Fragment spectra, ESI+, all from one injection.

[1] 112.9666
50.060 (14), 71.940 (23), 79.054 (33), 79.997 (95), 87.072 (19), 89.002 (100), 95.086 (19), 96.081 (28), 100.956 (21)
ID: Formula: undetermined. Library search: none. Retention time: 14.3 min.

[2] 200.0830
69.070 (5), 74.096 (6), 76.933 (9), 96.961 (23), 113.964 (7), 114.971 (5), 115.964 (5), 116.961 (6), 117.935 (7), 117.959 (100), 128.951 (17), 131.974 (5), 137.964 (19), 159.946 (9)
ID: Reads as inorganic or metal-containing ion. Confidence 0.80. Retention time: 14.4 min.

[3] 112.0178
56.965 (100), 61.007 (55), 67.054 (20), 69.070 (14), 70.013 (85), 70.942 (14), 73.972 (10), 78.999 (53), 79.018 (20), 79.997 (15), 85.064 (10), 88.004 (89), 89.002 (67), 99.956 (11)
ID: Formula: undetermined. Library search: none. Retention time: 14.6 min.

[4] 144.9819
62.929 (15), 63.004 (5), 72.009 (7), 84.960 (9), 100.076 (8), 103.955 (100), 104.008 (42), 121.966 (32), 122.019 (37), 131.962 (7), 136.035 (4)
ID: Probably not a sample metabolite as such: iron adduct ion, FeC3H7NO2+. This scan alone may not settle the call. Confidence 0.94. Retention time: 14.8 min.

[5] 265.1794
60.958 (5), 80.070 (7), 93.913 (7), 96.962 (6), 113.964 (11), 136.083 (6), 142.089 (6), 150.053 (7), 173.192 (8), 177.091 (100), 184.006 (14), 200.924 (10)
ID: Composition C16H25O3+; not identified further. This scan alone may not settle the call. Confidence 0.91. Retention time: 15.0 min.

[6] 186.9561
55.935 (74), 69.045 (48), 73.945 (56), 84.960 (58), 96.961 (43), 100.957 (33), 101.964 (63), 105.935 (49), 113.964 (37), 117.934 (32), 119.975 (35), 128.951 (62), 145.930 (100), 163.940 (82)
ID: Reads as inorganic or metal-containing ion. Confidence 0.80. Retention time: 15.0 min.

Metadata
Organisms in the study include: Aspergillaceae sp., Meruliaceae sp.
Acquired on: Q Exactive Plus
This injection: material: surface swab of wetted wood coupon (microbial growth); extract: ethanol swab extract; method: reverse phase LC-MS/MS, Q Exactive Plus
Dataset: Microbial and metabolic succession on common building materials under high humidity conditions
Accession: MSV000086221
